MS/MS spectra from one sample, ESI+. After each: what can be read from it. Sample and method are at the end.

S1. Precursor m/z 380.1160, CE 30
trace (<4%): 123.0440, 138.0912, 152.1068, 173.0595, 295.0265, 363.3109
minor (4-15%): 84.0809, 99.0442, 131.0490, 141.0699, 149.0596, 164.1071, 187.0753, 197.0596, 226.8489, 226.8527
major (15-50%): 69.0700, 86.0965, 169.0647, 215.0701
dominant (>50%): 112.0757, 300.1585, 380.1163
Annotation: C18H22NO6S+; most likely C18H21NO6S as [M+H]+. No structure assigned. Estimated probability 0.71.
Annotated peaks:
m/z 380.1163 C18H22NO6S+ (precursor)
m/z 300.1585 C18H22NO3+ (SO3 lost)
m/z 215.0701 C13H11O3+
m/z 197.0596 C13H9O2+
m/z 187.0753 C12H11O2+
m/z 173.0595 C11H9O2+
m/z 169.0647 C12H9O+
m/z 164.1071 C10H14NO+
m/z 149.0596 C9H9O2+
m/z 141.0699 C11H9+
m/z 131.0490 C9H7O+
m/z 112.0757 C6H10NO+
m/z 99.0442 C5H7O2+
m/z 86.0965 C5H12N+
m/z 84.0809 C5H10N+
m/z 69.0700 C5H9+
Possible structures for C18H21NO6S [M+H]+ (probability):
O=C(C=CC=CC=Cc1ccc(OS(=O)(=O)O)c(O)c1)N1CCCCC1 (in silico), p=0.05
O=C(C=CC=CC=Cc1ccc(O)c(OS(=O)(=O)O)c1)N1CCCCC1 (in silico), p=0.05
none of these, p=0.90

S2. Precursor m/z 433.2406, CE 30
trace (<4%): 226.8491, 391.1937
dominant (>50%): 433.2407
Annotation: [M+Na]+ of C19H38O9; best candidate, uncertain: C=CCOCCOCCOCCOCCOCCOCCOCCOCCO. Likely class: Organooxygen compounds. This ion alone may not settle the call. Estimated probability 0.56.
Annotated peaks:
m/z 433.2407 C19H38NaO9+ (precursor)
m/z 391.1937 C16H32NaO9+ (C3H6 lost)

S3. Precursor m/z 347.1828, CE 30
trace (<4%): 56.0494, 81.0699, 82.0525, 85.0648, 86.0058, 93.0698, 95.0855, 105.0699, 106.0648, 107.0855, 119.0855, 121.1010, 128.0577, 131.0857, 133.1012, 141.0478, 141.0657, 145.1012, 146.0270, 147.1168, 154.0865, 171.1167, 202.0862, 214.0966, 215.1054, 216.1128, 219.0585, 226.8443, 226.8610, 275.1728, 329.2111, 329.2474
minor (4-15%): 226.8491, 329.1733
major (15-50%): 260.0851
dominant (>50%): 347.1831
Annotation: The ion is C15H32KO6+. This ion alone may not settle the call.

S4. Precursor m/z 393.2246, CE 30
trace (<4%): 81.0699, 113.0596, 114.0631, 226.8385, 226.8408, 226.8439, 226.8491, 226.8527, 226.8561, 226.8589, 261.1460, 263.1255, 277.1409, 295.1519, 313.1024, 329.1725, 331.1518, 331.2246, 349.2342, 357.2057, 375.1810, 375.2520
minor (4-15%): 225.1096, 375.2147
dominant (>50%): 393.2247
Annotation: C20H34NaO6+; most likely C20H34O6 as [M+Na]+. No structure assigned. Estimated probability 0.84.
Annotated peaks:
m/z 393.2247 C20H34NaO6+ (precursor)
m/z 375.2147 C20H32NaO5+ (H2O lost)
m/z 349.2342 C19H34NaO4+ (CO2 lost)
m/z 331.2246 C19H32NaO3+ (CH2O3 lost)
m/z 295.1519 C14H24NaO5+ (C6H10O lost)
m/z 277.1409 C14H22NaO4+
m/z 263.1255 C13H20NaO4+
m/z 261.1460 C14H22NaO3+
m/z 225.1096 C10H18NaO4+
m/z 113.0596 C6H9O2+
m/z 81.0699 C6H9+
Possible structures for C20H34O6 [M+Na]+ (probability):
6-keto-PGF1a, CCCCCC(O)C=CC1C(O)CC(O)C1CC(=O)CCCCC(=O)O, p=0.15
grayanotoxin III, CC1(O)CC23CC(O)C4(O)C(CC(O)C4(C)C)C(C)(O)C2CCC1C3O, p=0.05
none of these, p=0.80

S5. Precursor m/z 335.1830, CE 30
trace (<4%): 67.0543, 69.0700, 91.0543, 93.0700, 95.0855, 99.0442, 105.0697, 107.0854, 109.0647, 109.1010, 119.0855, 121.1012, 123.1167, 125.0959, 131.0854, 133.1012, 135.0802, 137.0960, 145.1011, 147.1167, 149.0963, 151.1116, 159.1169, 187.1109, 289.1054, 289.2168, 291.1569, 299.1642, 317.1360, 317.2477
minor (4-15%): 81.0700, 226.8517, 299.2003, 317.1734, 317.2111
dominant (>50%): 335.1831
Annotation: Best ion formula, uncertain: C17H28NaO5+. This spectrum alone may not be enough to confirm it. Estimated probability 0.55.
Annotated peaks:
m/z 335.1831 C17H28NaO5+ (precursor)
m/z 291.1569 C15H24NaO4+ (C2H4O lost)
m/z 159.1169 C12H15+
m/z 151.1116 C10H15O+
m/z 149.0963 C10H13O+
m/z 147.1167 C11H15+
m/z 145.1011 C11H13+
m/z 137.0960 C9H13O+
m/z 135.0802 C9H11O+
m/z 133.1012 C10H13+
m/z 131.0854 C10H11+
m/z 125.0959 C8H13O+
m/z 123.1167 C9H15+
m/z 121.1012 C9H13+
m/z 119.0855 C9H11+
m/z 109.1010 C8H13+
m/z 109.0647 C7H9O+
m/z 107.0854 C8H11+
m/z 105.0697 C8H9+
m/z 99.0442 C5H7O2+
m/z 95.0855 C7H11+
m/z 93.0700 C7H9+
m/z 91.0543 C7H7+
m/z 81.0700 C6H9+
m/z 69.0700 C5H9+
m/z 67.0543 C5H7+

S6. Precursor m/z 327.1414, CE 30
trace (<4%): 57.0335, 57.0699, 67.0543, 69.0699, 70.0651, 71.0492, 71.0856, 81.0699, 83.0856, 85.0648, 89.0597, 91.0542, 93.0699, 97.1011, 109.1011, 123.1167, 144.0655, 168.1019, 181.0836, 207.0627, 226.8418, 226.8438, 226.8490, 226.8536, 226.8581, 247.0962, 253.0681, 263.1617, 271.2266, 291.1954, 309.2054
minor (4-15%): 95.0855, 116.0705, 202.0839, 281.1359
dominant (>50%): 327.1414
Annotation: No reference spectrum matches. Formula: undetermined. Losses from the precursor: CH2O2 to 281.1359, C6H10O4 to 181.0836. By mass alone: 168.1019 C9H14NO2+, 144.0655 C6H10NO3+, 123.1167 C9H15+, 116.0705 C5H10NO2+, 109.1011 C8H13+, 97.1011 C7H13+, 95.0855 C7H11+, 93.0699 C7H9+, 91.0542 C7H7+, 89.0597 C4H9O2+, 85.0648 C5H9O+, 83.0856 C6H11+, 81.0699 C6H9+, 71.0856 C5H11+, 71.0492 C4H7O+, 70.0651 C4H8N+, 69.0699 C5H9+, 67.0543 C5H7+, 57.0699 C4H9+, 57.0335 C3H5O+.

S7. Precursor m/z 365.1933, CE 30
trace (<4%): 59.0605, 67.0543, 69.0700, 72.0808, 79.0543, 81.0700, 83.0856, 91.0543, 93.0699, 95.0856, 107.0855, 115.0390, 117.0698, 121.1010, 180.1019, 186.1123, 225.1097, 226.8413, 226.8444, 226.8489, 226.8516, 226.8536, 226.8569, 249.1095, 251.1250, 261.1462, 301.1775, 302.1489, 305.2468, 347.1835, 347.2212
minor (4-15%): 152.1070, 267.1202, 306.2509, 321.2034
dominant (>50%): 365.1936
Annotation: Best ion formula, uncertain: C18H30NaO6+. This spectrum alone may not be enough to confirm it. Estimated probability 0.66.
Annotated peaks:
m/z 365.1936 C18H30NaO6+ (precursor)
m/z 347.1835 C18H28NaO5+ (H2O lost)
m/z 321.2034 C17H30NaO4+ (CO2 lost)
m/z 301.1775 C17H26NaO3+ (CH2O2 + H2O lost)
m/z 267.1202 C12H20NaO5+ (C6H10O lost)
m/z 261.1462 C14H22NaO3+
m/z 251.1250 C12H20NaO4+
m/z 249.1095 C12H18NaO4+
m/z 225.1097 C10H18NaO4+
m/z 121.1010 C9H13+
m/z 117.0698 C9H9+
m/z 115.0390 C5H7O3+
m/z 107.0855 C8H11+
m/z 95.0856 C7H11+
m/z 93.0699 C7H9+
m/z 91.0543 C7H7+
m/z 83.0856 C6H11+
m/z 81.0700 C6H9+
m/z 79.0543 C6H7+
m/z 69.0700 C5H9+
m/z 67.0543 C5H7+

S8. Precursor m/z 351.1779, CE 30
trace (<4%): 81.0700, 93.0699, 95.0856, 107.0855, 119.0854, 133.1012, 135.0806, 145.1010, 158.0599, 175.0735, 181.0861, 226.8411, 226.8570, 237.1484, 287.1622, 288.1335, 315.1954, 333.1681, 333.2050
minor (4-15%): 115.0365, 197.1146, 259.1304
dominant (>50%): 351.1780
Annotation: Best ion formula, uncertain: C17H28NaO6+. This spectrum alone may not be enough to confirm it. Estimated probability 0.62.
Annotated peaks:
m/z 351.1780 C17H28NaO6+ (precursor)
m/z 333.1681 C17H26NaO5+ (H2O lost)
m/z 287.1622 C16H24NaO3+ (CH2O2 + H2O lost)
m/z 259.1304 C14H20NaO3+ (C3H8O3 lost)
m/z 237.1484 C14H21O3+
m/z 197.1146 C9H18NaO3+
m/z 181.0861 C10H13O3+
m/z 175.0735 C9H12NaO2+
m/z 145.1010 C11H13+
m/z 135.0806 C9H11O+
m/z 133.1012 C10H13+
m/z 119.0854 C9H11+
m/z 115.0365 C3H8NaO3+
m/z 107.0855 C8H11+
m/z 95.0856 C7H11+
m/z 93.0699 C7H9+
m/z 81.0700 C6H9+

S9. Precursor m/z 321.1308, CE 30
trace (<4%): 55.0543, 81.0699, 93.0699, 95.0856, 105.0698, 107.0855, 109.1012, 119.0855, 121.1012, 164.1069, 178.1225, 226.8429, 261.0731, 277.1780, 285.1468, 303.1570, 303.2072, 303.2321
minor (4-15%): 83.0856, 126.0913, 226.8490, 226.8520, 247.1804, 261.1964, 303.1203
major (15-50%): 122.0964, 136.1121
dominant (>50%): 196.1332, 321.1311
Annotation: The ion is C15H22NaO6+. This ion alone may not settle the call.

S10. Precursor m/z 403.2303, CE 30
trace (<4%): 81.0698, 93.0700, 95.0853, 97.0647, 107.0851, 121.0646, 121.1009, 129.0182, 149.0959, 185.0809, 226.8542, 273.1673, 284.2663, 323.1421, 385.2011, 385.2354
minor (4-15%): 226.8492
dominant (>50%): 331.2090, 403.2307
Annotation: Best ion formula, uncertain: C18H36NaO8+. Likely class: Carboxylic acids and derivatives. Estimated probability 0.78.
Annotated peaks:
m/z 403.2307 C18H36NaO8+ (precursor)
m/z 331.2090 C15H32NaO6+ (C3H4O2 lost)
Possible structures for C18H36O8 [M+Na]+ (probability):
CCC(C)COCCOCCOCCOCCOCCOCCC(=O)O, p=0.30
CCCCCOCCOCCOCCOCCOCCOCCC(=O)O, p=0.24
none of these, p=0.46

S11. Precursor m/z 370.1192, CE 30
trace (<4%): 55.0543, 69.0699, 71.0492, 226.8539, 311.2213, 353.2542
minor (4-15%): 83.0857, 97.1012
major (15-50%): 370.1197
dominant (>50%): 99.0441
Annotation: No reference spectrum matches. Tentative formulas, best first: C22H16N3O3+ (score 0.11, explains 78%). By mass alone: 99.0441 C5H7O2+, 97.1012 C7H13+.

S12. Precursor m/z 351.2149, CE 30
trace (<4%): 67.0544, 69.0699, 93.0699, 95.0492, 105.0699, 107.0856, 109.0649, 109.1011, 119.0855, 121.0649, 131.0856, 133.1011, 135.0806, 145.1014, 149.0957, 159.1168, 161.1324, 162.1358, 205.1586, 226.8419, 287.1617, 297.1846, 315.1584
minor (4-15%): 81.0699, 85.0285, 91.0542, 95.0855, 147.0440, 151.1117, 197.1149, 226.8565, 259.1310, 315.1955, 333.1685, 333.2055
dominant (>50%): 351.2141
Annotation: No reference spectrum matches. Formula: undetermined. Losses from the precursor: H2O to 333.2055, 3 H2O to 297.1846. By mass alone: 161.1324 C12H17+, 159.1168 C12H15+, 151.1117 C10H15O+, 149.0957 C10H13O+, 145.1014 C11H13+, 135.0806 C9H11O+, 133.1011 C10H13+, 131.0856 C10H11+, 121.0649 C8H9O+, 119.0855 C9H11+, 109.1011 C8H13+, 109.0649 C7H9O+, 107.0856 C8H11+, 105.0699 C8H9+, 95.0855 C7H11+, 95.0492 C6H7O+, 93.0699 C7H9+, 91.0542 C7H7+, 85.0285 C4H5O2+, 81.0699 C6H9+, 69.0699 C5H9+, 67.0544 C5H7+. Often a marker: 91.0542 (benzyl or tropylium); isomers are possible.

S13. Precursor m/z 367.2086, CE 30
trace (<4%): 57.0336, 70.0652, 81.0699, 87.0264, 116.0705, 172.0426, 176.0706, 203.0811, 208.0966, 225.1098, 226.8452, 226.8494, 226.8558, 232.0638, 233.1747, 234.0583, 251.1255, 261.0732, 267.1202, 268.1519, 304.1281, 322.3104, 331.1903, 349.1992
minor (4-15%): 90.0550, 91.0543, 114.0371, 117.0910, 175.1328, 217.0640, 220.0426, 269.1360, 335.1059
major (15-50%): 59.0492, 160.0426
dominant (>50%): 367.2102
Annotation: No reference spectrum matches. Formula: undetermined. By mass alone: 117.0910 C6H13O2+, 116.0705 C5H10NO2+, 91.0543 C7H7+, 90.0550 C3H8NO2+, 81.0699 C6H9+, 70.0652 C4H8N+, 59.0492 C3H7O+, 57.0336 C3H5O+. Often a marker: 91.0543 (benzyl or tropylium); isomers are possible.

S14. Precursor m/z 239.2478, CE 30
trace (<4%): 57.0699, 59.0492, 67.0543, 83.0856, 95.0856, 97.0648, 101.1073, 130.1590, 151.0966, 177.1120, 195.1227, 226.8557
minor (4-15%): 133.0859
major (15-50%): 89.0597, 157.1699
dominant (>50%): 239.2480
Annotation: Best ion formula, uncertain: C15H31N2+. This spectrum alone may not be enough to confirm it.

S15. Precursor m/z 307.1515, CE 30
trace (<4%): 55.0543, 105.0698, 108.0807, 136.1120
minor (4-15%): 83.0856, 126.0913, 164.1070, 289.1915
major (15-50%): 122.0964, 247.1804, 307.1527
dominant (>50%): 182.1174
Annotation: The ion is C15H24NaO5+. This ion alone may not settle the call. Some main peaks are unassigned, so the spectrum may be mixed.

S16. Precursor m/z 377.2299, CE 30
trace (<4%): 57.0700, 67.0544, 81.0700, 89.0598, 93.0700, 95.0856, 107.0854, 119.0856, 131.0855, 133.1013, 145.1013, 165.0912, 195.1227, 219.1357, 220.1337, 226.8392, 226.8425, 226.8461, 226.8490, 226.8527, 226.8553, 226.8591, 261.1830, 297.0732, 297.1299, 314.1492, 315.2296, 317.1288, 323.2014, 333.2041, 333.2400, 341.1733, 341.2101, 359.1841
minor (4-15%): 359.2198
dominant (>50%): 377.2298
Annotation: C20H34NaO5+; most likely C20H34O5 as [M+Na]+. No structure assigned. Estimated probability 0.79.
Annotated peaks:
m/z 377.2298 C20H34NaO5+ (precursor)
m/z 359.2198 C20H32NaO4+ (H2O lost)
m/z 333.2400 C19H34NaO3+ (CO2 lost)
m/z 333.2041 C18H30NaO4+ (C2H4O lost)
m/z 315.2296 C19H32NaO2+ (CH2O3 lost)
m/z 261.1830 C15H26NaO2+
m/z 219.1357 C12H20NaO2+
m/z 195.1227 C8H19O5+
m/z 165.0912 C10H13O2+
m/z 145.1013 C11H13+
m/z 133.1013 C10H13+
m/z 131.0855 C10H11+
m/z 119.0856 C9H11+
m/z 107.0854 C8H11+
m/z 95.0856 C7H11+
m/z 93.0700 C7H9+
m/z 81.0700 C6H9+
m/z 67.0544 C5H7+
m/z 57.0700 C4H9+
Possible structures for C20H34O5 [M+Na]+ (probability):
dinoprost, CCCCCC(O)C=CC1C(O)CC(O)C1CC=CCCCC(=O)O, p=0.10
6-beta-Prostaglandin I1, CCCCCC(O)C=CC1C(O)CC2OC(CCCCC(=O)O)CC21, p=0.04
PGD1, CCCCCC(O)C=CC1C(=O)CC(O)C1CCCCCCC(=O)O, p=0.03
none of these, p=0.83
